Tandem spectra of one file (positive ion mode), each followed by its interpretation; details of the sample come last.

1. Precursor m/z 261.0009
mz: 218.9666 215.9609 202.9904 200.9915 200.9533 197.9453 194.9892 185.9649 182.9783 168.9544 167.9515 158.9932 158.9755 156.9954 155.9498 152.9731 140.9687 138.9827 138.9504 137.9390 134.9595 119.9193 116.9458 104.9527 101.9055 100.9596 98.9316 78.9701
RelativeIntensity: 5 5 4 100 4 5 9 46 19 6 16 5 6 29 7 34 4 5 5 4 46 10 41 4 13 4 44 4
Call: Reads as inorganic or metal-containing ion. Estimated probability 0.80. RT = 216 s

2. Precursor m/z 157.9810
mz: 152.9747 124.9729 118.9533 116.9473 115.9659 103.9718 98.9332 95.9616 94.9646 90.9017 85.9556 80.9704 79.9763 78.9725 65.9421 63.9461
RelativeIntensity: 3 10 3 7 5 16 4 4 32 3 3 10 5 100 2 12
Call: Reads as inorganic or metal-containing ion. Estimated probability 0.80. RT = 219 s

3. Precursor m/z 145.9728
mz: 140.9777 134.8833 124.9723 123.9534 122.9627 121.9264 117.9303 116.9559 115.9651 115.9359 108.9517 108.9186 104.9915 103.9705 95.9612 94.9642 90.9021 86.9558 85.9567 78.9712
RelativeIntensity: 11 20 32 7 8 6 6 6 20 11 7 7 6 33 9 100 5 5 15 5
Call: Reads as inorganic or metal-containing ion. Estimated probability 0.80. RT = 228 s

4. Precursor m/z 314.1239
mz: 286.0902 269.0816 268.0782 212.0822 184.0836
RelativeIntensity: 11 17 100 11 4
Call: Tentative formulas, best first: C18H20NO2S+, score 0.11. Precursor loses C2H4 to 286.0902. RT = 277 s

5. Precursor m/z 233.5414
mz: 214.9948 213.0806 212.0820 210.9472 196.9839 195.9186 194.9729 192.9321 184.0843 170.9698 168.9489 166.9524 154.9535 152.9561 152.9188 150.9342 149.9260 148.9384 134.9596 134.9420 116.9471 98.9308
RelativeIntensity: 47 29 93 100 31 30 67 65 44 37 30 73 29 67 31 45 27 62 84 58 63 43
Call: Reads as inorganic or metal-containing ion. Estimated probability 0.80. RT = 279 s

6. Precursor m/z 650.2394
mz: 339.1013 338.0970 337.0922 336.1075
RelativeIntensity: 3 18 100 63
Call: Tentative formulas, best first: C38H36NO9+, score 0.11. RT = 287 s

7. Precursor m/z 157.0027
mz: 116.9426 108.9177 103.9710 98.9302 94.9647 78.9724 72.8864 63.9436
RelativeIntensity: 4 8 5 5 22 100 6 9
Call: Reads as inorganic or metal-containing ion. Estimated probability 0.80. RT = 310 s

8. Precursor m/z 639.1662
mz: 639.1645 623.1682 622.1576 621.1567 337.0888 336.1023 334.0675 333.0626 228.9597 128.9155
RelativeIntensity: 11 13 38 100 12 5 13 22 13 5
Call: Tentative formulas, best first: C28H34BrF2N4O6+, score 0.42; C25H30F3N2O14+, score 0.42; C34H32KO10+, score 0.16. Precursor loses H2O to 621.1567. RT = 331 s

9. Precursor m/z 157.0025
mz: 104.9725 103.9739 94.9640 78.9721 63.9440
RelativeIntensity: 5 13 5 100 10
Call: Reads as inorganic or metal-containing ion. Estimated probability 0.80. RT = 332 s

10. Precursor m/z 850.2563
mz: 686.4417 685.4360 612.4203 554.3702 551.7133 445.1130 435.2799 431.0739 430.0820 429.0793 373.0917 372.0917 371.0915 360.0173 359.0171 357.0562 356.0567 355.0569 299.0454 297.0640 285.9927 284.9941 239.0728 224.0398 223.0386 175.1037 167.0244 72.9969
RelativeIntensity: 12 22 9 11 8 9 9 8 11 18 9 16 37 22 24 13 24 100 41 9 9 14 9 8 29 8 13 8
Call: Best ion formula, uncertain: C42H44NO18+. Another ion of the same compound would help confirm this. Estimated probability 0.72. RT = 458 s.
Annotated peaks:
- 284.9941 C3H9O15+
- 371.0915 C23H15O5+
- 372.0917 C15H18NO10+
- 373.0917 C19H17O8+
- 430.0820 C13H20NO15+
- 445.1130 C22H21O10+

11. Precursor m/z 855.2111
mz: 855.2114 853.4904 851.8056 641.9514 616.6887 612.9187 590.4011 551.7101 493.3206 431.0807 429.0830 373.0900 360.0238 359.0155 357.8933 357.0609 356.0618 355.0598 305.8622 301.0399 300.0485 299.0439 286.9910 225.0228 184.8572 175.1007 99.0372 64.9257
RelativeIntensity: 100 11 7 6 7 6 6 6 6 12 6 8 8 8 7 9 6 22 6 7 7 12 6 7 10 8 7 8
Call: Best ion formula, uncertain: C42H40NaO18+. This scan alone may not settle the call. RT = 460 s

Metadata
MS platform: impact HD
Study design: Four DSMZ bacterial strains were cultured in four DSMZ media at two temperatures and extracted with methanol or water by C18 SPE. The exometabolome was profiled by LC-MS/MS to validate the predicted ngercheumicin nonribosomal peptide cluster of Photobacterium galatheae.
Preparation in this study: Culture extracts by C18 SPE, resuspended in 80% methanol with amitriptyline standard; UltiMate 3000 UPLC, Kinetex C18 column (50x2.1 mm), Maxis Q-TOF, ESI positive, 5-100% acetonitrile gradient.
Run type: pooled QC
Dataset: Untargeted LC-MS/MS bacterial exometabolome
Keywords: Natural products
